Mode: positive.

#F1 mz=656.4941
strong (>30%): 157.1217 115.0762
medium (5-30%): 215.1647 [C12H23O3+] 656.4883 [C33H70NO11+ precursor] 158.1262 99.0802 [C6H11O+] 273.2059 [C15H29O4+] 117.0894
weak (<5%): 175.1328 639.4650 [C33H67O11+ loss of NH3] 159.1327 233.1759 216.1678 309.2310 97.0644 251.1879 367.2693 116.0782 640.4652 291.2196 101.0958 234.1775
ID: C33H70NO11+; most likely C33H66O11 as [M+NH4]+. No structure assigned. Estimated probability 0.80. Eluted at 408 s.
Candidates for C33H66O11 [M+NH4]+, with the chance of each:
C=CCOCC(C)OCC(C)OCC(C)OCC(C)OCC(C)OCC(C)OCC(C)OCC(C)OCC(C)OCC(C)O (in silico): 9%
C=CCOC(C)COC(C)COC(C)COC(C)COC(C)COC(C)COC(C)COC(C)COC(C)COC(C)CO (in silico): 6%
C=CCOCCCOCCCOCCCOCCCOCCCOCCCOCCCOCCCOCCCOCC(C)O: 5%
CCC(C)(C)C(=O)OCC(C)OCC(C)OCC(C)OCC(C)OCC(C)OCC(C)OCC(C)OCC(C)OCC(C)O: 3%
other: 77%

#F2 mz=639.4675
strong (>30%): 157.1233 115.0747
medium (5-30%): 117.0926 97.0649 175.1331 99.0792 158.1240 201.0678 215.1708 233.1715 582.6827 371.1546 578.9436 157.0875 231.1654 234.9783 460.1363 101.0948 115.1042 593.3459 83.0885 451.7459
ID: Tentative composition C33H67O11+. Another ion of the same compound would help confirm this. Eluted at 408 s.

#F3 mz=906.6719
strong (>30%): 117.0906 [C6H13O2+] 175.1338 906.6685 [C45H96NO16+ precursor] 233.1761
medium (5-30%): 131.0704 [C6H11O3+] 291.2159 [C15H31O5+] 349.2578 [C18H37O6+] 118.0934 189.1118 [C9H17O4+] 234.1805 173.1172 [C9H17O3+] 135.1005 [C6H15O3+] 407.2970 176.1339 465.3489 [C35H45+] 159.1376 [C9H19O2+] 640.4665 798.8069 579.7507 253.0544 [C8H13O9+] 645.0746 897.9555
ID: Tentative composition C45H96NO16+. Likely class: Organooxygen compounds. Estimated probability 0.75. Eluted at 414 s.

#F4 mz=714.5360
strong (>30%): 157.1223
medium (5-30%): 215.1632 [C12H23O3+] 714.5381 [C36H76NO12+ precursor] 115.0751 [C6H11O2+] 99.0808 [C6H11O+] 158.1262 175.1336 117.0898 273.2039
weak (<5%): 233.1780 216.1649 97.0651 [C6H9O+] 159.1294 116.0769 697.5038 331.2468 291.2148 711.8994 234.1769 251.1844 389.2888 274.2071
ID: Tentative composition C36H76NO12+. Estimated probability 0.54. Eluted at 424 s.
Candidates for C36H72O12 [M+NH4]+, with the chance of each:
C=CCOCC(C)OCC(C)OCC(C)OCC(C)OCC(C)OCC(C)OCC(C)OCC(C)OCC(C)OCC(C)OCC(C)O (in silico): 9%
C=CCOC(C)COC(C)COC(C)COC(C)COC(C)COC(C)COC(C)COC(C)COC(C)COC(C)COC(C)CO (in silico): 4%
other: 87%

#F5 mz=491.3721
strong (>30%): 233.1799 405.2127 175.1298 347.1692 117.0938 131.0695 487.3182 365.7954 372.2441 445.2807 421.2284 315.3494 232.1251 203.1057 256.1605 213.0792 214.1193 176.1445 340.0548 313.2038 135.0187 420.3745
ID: Tentative composition C30H51O5+. Much of the strong signal is not assigned to this ion. Eluted at 430 s.

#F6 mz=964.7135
strong (>30%): 117.0918 [C6H13O2+] 175.1326 964.7173 [C48H102NO17+ precursor] 233.1745
medium (5-30%): 349.2574 [C18H37O6+] 118.0946 291.2161 [C15H31O5+] 407.2990 [C21H43O7+] 115.0759 [C6H11O2+] 176.1328 157.1205 234.1778 947.6765 947.7197 158.1340 948.6926 465.3425 [C24H49O8+] 231.1626 177.1415
weak (<5%): 962.6606 292.2178 276.2191
ID: Tentatively CC(O)COC(C)COC(C)COC(C)COC(C)COC(C)COC(C)COC(C)COC(C)COC(C)COC(C)COC(C)COC(C)COC(C)COC(C)COC(C)CO (C48H98O17, [M+NH4]+). This scan alone may not settle the call. Estimated probability 0.66. Eluted at 431 s.
Candidates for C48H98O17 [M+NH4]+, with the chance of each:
CC(O)COC(C)COC(C)COC(C)COC(C)COC(C)COC(C)COC(C)COC(C)COC(C)COC(C)COC(C)COC(C)COC(C)COC(C)COC(C)CO: 66%
other: 34%

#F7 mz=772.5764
strong (>30%): 157.1218
medium (5-30%): 772.5769 [C39H82NO13+ precursor] 115.0753 [C6H11O2+] 215.1638 [C12H23O3+] 158.1237 99.0804 [C6H11O+] 175.1321 117.0907 [C6H13O2+]
weak (<5%): 233.1744 291.2154 [C15H31O5+] 755.5540 216.1672 273.2076 756.5554 116.0787 331.2446 101.0953 251.1886 274.2083 309.2253 735.4919 349.2576
ID: Tentative composition C39H82NO13+. Estimated probability 0.53. Eluted at 440 s.
Candidates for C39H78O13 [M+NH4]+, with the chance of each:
C=CCOCC(C)OCC(C)OCC(C)OCC(C)OCC(C)OCC(C)OCC(C)OCC(C)OCC(C)OCC(C)OCC(C)OCC(C)O (in silico): 9%
C=CCOC(C)COC(C)COC(C)COC(C)COC(C)COC(C)COC(C)COC(C)COC(C)COC(C)COC(C)COC(C)CO (in silico): 4%
other: 87%

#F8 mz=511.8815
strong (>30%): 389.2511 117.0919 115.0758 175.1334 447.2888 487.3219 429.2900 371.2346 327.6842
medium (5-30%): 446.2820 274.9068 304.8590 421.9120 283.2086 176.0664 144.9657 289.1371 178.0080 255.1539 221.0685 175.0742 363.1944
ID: Fragments with one fitting formula: 115.0758 C6H11O2+. Eluted at 444 s.

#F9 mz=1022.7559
strong (>30%): 1022.7514 [C51H108NO18+ precursor] 233.1744 175.1335 117.0911 [C6H13O2+] 291.2157 [C15H31O5+]
medium (5-30%): 157.1183 115.0757 [C6H11O2+] 234.1806 176.1363 349.2611 [C21H35NO3+•] 1005.7244 [C51H105O18+ loss of NH3] 292.2146 97.0681 118.1007 520.5085 407.2968 158.9635 465.3437 251.1788 [C19H23+] 249.1766 350.2640 215.1690
ID: Tentatively CC(O)COC(C)COC(C)COC(C)COC(C)COC(C)COC(C)COC(C)COC(C)COC(C)COC(C)COC(C)COC(C)COC(C)COC(C)COC(C)COC(C)CO (C51H104O18, [M+NH4]+). This scan alone may not settle the call. Estimated probability 0.66. Eluted at 445 s.
Candidates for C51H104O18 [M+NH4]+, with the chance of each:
CC(O)COC(C)COC(C)COC(C)COC(C)COC(C)COC(C)COC(C)COC(C)COC(C)COC(C)COC(C)COC(C)COC(C)COC(C)COC(C)COC(C)CO: 66%
other: 34%

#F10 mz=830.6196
strong (>30%): 157.1220 830.6209 [C42H88NO14+ precursor]
medium (5-30%): 215.1636 [C12H23O3+] 115.0764 175.1322 117.0911 [C6H13O2+] 158.1267 233.1746 99.0808 [C6H11O+] 273.2070 [C15H29O4+]
weak (<5%): 331.2474 [C18H35O5+] 291.2157 159.1341 813.5883 216.1643 116.0801 97.0647 274.2098 100.0834 101.0988 425.3075 118.0956
ID: Tentative composition C42H88NO14+. Estimated probability 0.63. Eluted at 455 s.
Candidates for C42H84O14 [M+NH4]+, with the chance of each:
C=CCOCC(C)OCC(C)OCC(C)OCC(C)OCC(C)OCC(C)OCC(C)OCC(C)OCC(C)OCC(C)OCC(C)OCC(C)OCC(C)O (in silico): 15%
other: 85%

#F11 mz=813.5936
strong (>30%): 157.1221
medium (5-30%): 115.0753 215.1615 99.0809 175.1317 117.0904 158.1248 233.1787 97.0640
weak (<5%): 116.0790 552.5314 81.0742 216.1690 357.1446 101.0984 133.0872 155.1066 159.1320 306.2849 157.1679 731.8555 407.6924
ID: Fragments with one fitting formula: 115.0753 C6H11O2+, 99.0809 C6H11O+. Eluted at 455 s.

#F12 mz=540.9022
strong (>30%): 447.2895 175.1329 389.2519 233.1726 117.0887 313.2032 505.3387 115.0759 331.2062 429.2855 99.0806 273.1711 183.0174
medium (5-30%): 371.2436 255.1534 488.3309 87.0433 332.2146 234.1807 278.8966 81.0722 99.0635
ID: Fragments with one fitting formula: 115.0759 C6H11O2+, 99.0806 C6H11O+, 87.0433 C4H7O2+. Eluted at 458 s.

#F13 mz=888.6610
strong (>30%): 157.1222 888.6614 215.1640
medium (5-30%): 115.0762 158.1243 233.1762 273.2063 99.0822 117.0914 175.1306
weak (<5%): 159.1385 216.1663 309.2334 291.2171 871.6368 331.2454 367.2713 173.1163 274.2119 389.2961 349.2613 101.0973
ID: Fragments with one fitting formula: 117.0914 C6H13O2+. Eluted at 469 s.

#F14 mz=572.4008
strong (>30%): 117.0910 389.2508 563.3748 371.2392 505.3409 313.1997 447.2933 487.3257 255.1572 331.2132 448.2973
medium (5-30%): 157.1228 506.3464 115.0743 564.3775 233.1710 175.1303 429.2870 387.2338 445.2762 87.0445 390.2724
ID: Fragments with one fitting formula: 117.0910 C6H13O2+, 87.0445 C4H7O2+. Eluted at 473 s.

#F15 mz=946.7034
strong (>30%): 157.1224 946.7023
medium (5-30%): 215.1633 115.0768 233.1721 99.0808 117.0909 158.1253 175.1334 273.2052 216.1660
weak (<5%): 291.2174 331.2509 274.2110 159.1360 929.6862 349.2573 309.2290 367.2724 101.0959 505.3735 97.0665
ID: Fragments with one fitting formula: 117.0909 C6H13O2+, 99.0808 C6H11O+. Eluted at 482 s.

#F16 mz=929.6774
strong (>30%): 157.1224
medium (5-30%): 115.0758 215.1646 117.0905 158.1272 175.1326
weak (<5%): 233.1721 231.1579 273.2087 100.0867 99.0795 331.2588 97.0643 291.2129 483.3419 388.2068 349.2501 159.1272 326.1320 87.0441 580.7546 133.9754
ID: Fragments with one fitting formula: 115.0758 C6H11O2+. Eluted at 483 s.

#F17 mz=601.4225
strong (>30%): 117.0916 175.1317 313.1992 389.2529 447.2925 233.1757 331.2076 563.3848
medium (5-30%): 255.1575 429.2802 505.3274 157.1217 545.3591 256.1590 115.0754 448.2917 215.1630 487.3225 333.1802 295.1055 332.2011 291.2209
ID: Precursor loses C4H8 to 545.3591. Fragments with one fitting formula: 117.0916 C6H13O2+, 115.0754 C6H11O2+. Eluted at 484 s.

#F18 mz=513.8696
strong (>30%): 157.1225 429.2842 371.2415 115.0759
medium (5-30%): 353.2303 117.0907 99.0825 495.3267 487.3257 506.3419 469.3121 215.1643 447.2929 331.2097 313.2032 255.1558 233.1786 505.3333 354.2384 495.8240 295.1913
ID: Fragments with one fitting formula: 115.0759 C6H11O2+. Eluted at 495 s.

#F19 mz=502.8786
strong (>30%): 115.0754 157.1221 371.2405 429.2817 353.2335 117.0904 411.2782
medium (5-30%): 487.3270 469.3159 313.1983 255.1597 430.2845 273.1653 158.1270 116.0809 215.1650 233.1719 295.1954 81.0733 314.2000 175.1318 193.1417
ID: Fragments with one fitting formula: 115.0754 C6H11O2+. Eluted at 495 s.

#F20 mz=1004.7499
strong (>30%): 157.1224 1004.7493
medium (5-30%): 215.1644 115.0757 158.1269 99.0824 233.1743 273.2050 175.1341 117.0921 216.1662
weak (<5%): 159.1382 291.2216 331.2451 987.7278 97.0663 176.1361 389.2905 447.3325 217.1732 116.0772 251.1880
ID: Fragments with one fitting formula: 115.0757 C6H11O2+. Eluted at 496 s.

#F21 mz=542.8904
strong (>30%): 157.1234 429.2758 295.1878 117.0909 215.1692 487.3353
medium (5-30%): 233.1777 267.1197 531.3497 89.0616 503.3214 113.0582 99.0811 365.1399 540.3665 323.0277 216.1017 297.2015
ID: Fragments with one fitting formula: 117.0909 C6H13O2+, 99.0811 C6H11O+. Eluted at 503 s.

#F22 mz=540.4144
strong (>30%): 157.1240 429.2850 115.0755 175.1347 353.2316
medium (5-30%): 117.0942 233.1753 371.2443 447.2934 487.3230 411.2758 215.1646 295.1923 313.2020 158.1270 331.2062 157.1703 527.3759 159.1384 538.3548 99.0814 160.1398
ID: Fragments with one fitting formula: 159.1384 C9H19O2+, 157.1703 C9H21N2+, 115.0755 C6H11O2+. Eluted at 505 s.

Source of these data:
Acquired on: impact
Method: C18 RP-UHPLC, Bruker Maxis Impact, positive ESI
Run type: blank
Project: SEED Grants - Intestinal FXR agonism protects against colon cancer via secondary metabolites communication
Keywords: SEED Grants, Mouse, GNPS, Metabolomics
